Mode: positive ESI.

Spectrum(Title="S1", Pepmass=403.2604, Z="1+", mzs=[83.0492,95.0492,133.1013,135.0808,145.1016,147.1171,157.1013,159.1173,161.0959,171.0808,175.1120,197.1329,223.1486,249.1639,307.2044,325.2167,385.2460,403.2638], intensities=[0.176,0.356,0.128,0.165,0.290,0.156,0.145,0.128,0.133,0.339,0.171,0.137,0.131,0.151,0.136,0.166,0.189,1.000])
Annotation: Fragments with one fitting formula: 145.1016 C11H13+, 95.0492 C6H7O+, 83.0492 C5H7O+. RT 4.4 min.

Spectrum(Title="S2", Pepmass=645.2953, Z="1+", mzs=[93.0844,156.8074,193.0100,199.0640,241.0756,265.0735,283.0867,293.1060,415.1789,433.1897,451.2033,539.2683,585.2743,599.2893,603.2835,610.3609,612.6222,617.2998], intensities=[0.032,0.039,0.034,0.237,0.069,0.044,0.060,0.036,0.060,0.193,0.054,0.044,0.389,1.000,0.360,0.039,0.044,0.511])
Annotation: Neutral losses: CO to 617.2998, C2H2O to 603.2835, CH2O2 to 599.2893, C2H4O2 to 585.2743. RT 4.5 min.

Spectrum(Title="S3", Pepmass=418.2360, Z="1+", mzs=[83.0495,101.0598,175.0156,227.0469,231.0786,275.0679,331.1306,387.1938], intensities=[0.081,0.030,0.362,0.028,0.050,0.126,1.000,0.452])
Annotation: Neutral losses: CH5N to 387.1938. Ranked ion formulas (unconfirmed): C20H37NO6P+ (97% of fragment height). If right, neutral C20H36NO6P, [M+H]+. If C20H37NO6P+: peaks explained: 387.1938 C19H32O6P+, 331.1306 C15H24O6P+, 275.0679 C11H16O6P+, 231.0786 C10H16O4P+, 175.0156 C6H8O4P+, 83.0495 C5H7O+. RT 4.7 min.

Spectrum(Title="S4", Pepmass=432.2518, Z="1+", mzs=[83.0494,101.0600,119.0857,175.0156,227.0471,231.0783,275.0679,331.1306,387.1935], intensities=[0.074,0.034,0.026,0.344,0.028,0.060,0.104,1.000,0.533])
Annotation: Neutral losses: C2H7N to 387.1935. Ranked ion formulas (unconfirmed): C21H39NO6P+ (100% of fragment height). If right, neutral C21H38NO6P, [M+H]+. If C21H39NO6P+: fragments: 387.1935 C19H32O6P+, 331.1306 C15H24O6P+, 275.0679 C11H16O6P+, 175.0156 C6H8O4P+. RT 4.7 min.

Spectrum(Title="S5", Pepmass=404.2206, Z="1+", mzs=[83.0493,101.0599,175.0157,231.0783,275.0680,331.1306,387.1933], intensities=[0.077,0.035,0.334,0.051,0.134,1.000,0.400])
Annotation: Likely metal adduct ion. RT 4.8 min.

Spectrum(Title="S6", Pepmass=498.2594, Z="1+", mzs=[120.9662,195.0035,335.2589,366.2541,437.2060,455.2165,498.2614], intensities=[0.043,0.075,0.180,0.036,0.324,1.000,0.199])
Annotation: Fragments: 455.2165 C21H37NaO7P+, 437.2060 C21H35NaO6P+. Tentatively the lipid LPE 18:3 (C23H42NO7P, [M+Na]+). RT 4.9 min.

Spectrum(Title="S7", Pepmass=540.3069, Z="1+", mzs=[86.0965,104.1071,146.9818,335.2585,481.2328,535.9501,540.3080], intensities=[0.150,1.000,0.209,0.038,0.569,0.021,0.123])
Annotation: Neutral losses: C3H9N to 481.2328. Peaks explained: 481.2328 C23H39NaO7P+, 146.9818 C2H5NaO4P+, 104.1071 C5H14NO+, 86.0965 C5H12N+. Ion C26H48NNaO7P+, likely [M+Na]+ of C26H48NO7P; structure open. RT 4.9 min.

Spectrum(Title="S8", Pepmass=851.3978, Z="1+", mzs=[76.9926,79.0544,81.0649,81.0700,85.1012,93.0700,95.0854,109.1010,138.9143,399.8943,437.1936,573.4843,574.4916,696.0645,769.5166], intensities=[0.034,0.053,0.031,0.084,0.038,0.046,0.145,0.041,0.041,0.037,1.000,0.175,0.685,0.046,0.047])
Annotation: Fragments with one fitting formula: 95.0854 C7H11+, 81.0700 C6H9+, 79.0544 C6H7+. RT 4.9 min.

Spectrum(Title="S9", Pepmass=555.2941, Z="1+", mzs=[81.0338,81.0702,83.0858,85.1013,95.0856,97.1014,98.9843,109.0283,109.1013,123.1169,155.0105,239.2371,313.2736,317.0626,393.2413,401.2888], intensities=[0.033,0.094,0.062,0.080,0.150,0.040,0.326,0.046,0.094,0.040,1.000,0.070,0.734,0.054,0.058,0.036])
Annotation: Fragment formulas: 313.2736 C19H37O3+, 155.0105 C3H8O5P+, 98.9843 H4O4P+. Probably LPI 16:0, C25H49O12P, as [M+H-H2O]+. RT 4.9 min.

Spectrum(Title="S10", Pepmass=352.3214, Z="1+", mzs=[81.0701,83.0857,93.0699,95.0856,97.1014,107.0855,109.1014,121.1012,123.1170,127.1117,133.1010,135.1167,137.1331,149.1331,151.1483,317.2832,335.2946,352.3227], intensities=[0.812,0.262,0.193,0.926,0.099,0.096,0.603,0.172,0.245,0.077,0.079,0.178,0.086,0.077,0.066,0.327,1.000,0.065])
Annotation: Neutral losses: NH3 to 335.2946, H2O + NH3 to 317.2832. Main product ions: 335.2946 C22H39O2+, 95.0856 C7H11+. Tentatively the lipid FA 22:3 (C22H38O2, [M+NH4]+). RT 4.9 min.

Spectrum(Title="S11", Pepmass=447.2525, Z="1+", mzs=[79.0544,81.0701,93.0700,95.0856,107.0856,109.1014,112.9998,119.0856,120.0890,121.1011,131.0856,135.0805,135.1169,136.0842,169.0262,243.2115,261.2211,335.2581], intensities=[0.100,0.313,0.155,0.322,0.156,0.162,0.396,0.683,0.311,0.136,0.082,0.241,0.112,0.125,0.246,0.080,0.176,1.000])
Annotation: Assigned ions: 335.2581 C21H35O3+, 119.0856 C9H11+. Ion C22H40O7P+, likely [M+H]+ of C22H39O7P; structure open. RT 5.0 min.
Candidates for C22H39O7P [M+H]+, with the chance of each: 0.11 CCC=CCC=CCC=CCCCCCCCC(=O)OCC(O)COP(=O)(O)OC (in silico); 0.06 CCC=CCC=CCC=CCCCCCCCC(=O)OC(CO)COP(=O)(O)OC (in silico); 0.83 none of these

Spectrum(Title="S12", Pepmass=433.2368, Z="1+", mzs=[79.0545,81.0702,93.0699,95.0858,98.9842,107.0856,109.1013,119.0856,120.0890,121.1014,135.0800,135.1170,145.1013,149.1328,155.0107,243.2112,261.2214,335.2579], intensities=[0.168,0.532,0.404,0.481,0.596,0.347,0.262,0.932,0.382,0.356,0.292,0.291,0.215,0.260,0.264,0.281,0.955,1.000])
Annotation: Peaks explained: 335.2579 C21H35O3+, 261.2214 C18H29O+, 119.0856 C9H11+, 98.9842 H4O4P+. Ion C21H38O7P+, likely [M+H]+ of C21H37O7P; structure open. Class: Glycerophospholipids. RT 5.0 min.

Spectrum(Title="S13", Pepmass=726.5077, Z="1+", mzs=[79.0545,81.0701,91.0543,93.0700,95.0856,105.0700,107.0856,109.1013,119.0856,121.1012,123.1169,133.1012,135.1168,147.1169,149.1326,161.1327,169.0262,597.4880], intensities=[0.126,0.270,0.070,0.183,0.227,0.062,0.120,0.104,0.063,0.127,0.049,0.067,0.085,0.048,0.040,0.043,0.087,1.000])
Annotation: Assigned ions: 95.0856 C7H11+, 81.0701 C6H9+. Tentatively CCC=CCC=CCC=CCCCCCCCC(=O)OC(COC(=O)CCCCCCCC=CCC=CCCCCC)COP(=O)(O)OC or a related isomer (C40H69O8P, [M+NH4]+). Class: Glycerophospholipids. RT 5.0 min.
Candidates for C40H69O8P [M+NH4]+, with the chance of each: 0.66 CCC=CCC=CCC=CCCCCCCCC(=O)OC(COC(=O)CCCCCCCC=CCC=CCCCCC)COP(=O)(O)OC; 0.04 CCC=CCC=CCC=CCCCCCCCCCC(=O)OC(COC(=O)CCCCCCCC=CCC=CCCC)COP(=O)(O)OC; 0.30 none of these

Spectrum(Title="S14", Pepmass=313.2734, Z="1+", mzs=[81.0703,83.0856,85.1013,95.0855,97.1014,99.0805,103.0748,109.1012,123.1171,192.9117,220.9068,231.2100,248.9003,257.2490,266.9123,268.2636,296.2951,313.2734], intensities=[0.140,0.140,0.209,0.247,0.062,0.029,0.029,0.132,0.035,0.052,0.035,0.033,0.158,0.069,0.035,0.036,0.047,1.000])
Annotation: Main product ions: 95.0855 C7H11+, 85.1013 C6H13+. Probably MG 16:0, C19H38O4, as [M+H-H2O]+. RT 5.0 min.

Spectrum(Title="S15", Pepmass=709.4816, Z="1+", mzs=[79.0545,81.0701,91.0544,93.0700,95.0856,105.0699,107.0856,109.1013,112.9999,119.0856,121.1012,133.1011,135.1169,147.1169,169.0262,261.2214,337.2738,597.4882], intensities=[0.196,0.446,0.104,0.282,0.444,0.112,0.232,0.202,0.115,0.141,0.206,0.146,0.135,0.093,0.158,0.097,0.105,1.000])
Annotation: Fragment formulas: 597.4882 C39H65O4+, 121.1012 C9H13+, 107.0856 C8H11+, 95.0856 C7H11+, 93.0700 C7H9+, 81.0701 C6H9+. Tentatively CCC=CCC=CCC=CCCCCCCCC(=O)OC(COC(=O)CCCCCCCC=CCC=CCCCCC)COP(=O)(O)OC or a related isomer (C40H69O8P, [M+H]+). RT 5.2 min.
Candidates for C40H69O8P [M+H]+, with the chance of each: 0.56 CCC=CCC=CCC=CCCCCCCCC(=O)OC(COC(=O)CCCCCCCC=CCC=CCCCCC)COP(=O)(O)OC; 0.44 none of these

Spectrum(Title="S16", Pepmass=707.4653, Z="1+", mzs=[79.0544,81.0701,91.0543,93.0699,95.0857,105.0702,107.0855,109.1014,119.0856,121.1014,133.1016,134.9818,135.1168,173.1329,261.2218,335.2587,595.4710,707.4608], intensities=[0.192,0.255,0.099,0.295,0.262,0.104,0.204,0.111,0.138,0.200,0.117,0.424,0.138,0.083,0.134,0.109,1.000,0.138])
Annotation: Fragment formulas: 134.9818 CH5NaO4P+, 95.0857 C7H11+, 93.0699 C7H9+. Ion C38H69NaO8P+, likely [M+Na]+ of C38H69O8P; structure open. Class: Glycerophospholipids. RT 5.2 min.
Candidates for C38H69O8P [M+Na]+, with the chance of each: 0.30 CCC=CCC=CCC=CCCCCCCCC(=O)OC(COC(=O)CCCCCCCCCCCCCCC)COP(=O)(O)OC; 0.04 CCC=CCC=CCC=CCCCCCCCC(=O)OCC(COP(=O)(O)OC)OC(=O)CCCCCCCCCCCCCCC (in silico); 0.03 CCCCC=CCC=CCCCCCCCC(=O)OC(COC(=O)CCCCCCCC=CCCCCCCC)COP(=O)(O)OC; 0.63 none of these

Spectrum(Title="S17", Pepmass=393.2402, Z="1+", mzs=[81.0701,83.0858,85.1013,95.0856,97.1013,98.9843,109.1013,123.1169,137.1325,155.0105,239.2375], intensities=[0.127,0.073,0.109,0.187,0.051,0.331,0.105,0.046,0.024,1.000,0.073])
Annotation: Fragments: 155.0105 C3H8O5P+, 109.1013 C8H13+, 98.9843 H4O4P+, 95.0856 C7H11+, 85.1013 C6H13+, 81.0701 C6H9+. The ion is C19H38O6P+. RT 5.2 min.

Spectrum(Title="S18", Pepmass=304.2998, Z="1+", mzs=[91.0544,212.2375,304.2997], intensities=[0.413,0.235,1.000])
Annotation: Assigned ions: 212.2375 C14H30N+, 91.0544 C7H7+. [M]+ of C21H38N: Benzododecinium, CCCCCCCCCCCC[N+](C)(C)Cc1ccccc1, or an isomer much like it. Class: Benzene and substituted derivatives. RT 5.3 min.
Candidates for C21H38N [M]+, with the chance of each: 0.97 Benzododecinium, CCCCCCCCCCCC[N+](C)(C)Cc1ccccc1; 0.03 none of these

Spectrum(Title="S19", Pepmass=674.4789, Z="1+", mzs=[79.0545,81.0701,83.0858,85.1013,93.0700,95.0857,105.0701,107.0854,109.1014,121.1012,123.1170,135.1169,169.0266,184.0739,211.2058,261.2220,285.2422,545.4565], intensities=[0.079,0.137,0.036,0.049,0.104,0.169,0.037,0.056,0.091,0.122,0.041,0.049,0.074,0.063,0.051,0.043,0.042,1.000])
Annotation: The ion is C36H69NO8P+. Class: Glycerophospholipids. This scan alone may not settle the call. RT 5.3 min.

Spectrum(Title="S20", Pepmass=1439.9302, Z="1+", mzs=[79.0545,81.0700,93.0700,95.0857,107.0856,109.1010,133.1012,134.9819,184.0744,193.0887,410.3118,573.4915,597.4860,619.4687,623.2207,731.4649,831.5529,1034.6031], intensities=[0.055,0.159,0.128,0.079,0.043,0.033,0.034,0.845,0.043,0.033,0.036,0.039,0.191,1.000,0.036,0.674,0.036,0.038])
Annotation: The ion is C80H138NaO16P2+. Another ion of the same compound would help confirm this. Much of the strong signal is not assigned to this ion. RT 5.4 min.

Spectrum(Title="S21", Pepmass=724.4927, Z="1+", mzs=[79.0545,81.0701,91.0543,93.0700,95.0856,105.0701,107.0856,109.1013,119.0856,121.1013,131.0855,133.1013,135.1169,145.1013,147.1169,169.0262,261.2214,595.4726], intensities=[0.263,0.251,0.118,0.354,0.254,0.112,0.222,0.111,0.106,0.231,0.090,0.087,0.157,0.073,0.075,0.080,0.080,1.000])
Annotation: Fragment formulas: 93.0700 C7H9+, 79.0545 C6H7+. Ion formula probably C40H71NO8P+. RT 5.4 min.

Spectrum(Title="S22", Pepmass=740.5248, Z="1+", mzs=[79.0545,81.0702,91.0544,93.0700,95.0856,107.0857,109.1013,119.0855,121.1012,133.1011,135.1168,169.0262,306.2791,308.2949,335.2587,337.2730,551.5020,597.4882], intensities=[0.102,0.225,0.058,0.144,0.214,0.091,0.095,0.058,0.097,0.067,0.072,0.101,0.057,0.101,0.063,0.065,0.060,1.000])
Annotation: Fragments: 308.2949 C20H38NO+, 169.0262 C4H10O5P+, 95.0856 C7H11+, 93.0700 C7H9+, 81.0702 C6H9+, 79.0545 C6H7+. Ion formula probably C41H75NO8P+. RT 5.4 min.
Candidates for C41H71O8P [M+NH4]+, with the chance of each: 0.30 CCC=CCC=CCC=CCCCCCCCC(=O)OC(COC(=O)CCCCCCCC=CCC=CCCCCC)COP(=O)(O)OCC; 0.04 CCC=CCC=CCC=CCCCCCCCCCC(=O)OC(COC(=O)CCCCCCCC=CCC=CCCC)COP(=O)(O)OCC; 0.66 none of these

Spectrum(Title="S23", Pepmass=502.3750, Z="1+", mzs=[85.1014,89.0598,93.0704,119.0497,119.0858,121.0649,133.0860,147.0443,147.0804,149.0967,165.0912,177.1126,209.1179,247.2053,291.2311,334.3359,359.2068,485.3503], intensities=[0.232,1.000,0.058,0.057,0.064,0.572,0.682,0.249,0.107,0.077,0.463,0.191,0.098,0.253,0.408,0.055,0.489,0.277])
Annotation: Assigned ions: 359.2068 C18H31O7+, 165.0912 C10H13O2+, 121.0649 C8H9O+. Tentatively CCCCCCCCCc1ccc(OCCOCCOCCOCCOCCOCCO)cc1 or a related isomer (C27H48O7, [M+NH4]+). Class: Benzene and substituted derivatives. RT 5.4 min.
Candidates for C27H48O7 [M+NH4]+, with the chance of each: 0.21 CCCCCCC(C)(C)c1ccc(OCCOCCOCCOCCOCCOCCO)cc1; 0.14 CCCCCCCCCc1ccc(OCCOCCOCCOCCOCCOCCO)cc1; 0.65 none of these

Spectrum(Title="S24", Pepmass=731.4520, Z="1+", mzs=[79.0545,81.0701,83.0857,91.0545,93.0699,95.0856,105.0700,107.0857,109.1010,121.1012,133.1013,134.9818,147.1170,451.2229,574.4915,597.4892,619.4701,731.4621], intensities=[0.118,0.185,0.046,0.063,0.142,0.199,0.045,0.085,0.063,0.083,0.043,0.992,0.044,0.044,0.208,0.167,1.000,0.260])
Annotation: Fragments with one fitting formula: 95.0856 C7H11+, 93.0699 C7H9+, 81.0701 C6H9+. RT 5.4 min.

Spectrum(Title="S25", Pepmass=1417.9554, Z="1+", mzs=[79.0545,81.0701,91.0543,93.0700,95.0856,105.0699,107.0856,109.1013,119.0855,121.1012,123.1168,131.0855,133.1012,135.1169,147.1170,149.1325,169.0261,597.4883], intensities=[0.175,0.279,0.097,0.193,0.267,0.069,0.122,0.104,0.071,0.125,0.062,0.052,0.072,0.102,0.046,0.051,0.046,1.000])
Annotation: The ion is C80H139O16P2+. Another ion of the same compound would help confirm this. RT 5.4 min.

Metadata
Source: Cucumis melo
Instrument: Q Exactive
Preparation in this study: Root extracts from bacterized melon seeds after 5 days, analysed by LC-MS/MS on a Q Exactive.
Material: seed root
Time: 5 days
Setting: root position: extremo
Treatment: uninoculated control
Dataset: Bacterized roots 3
MassIVE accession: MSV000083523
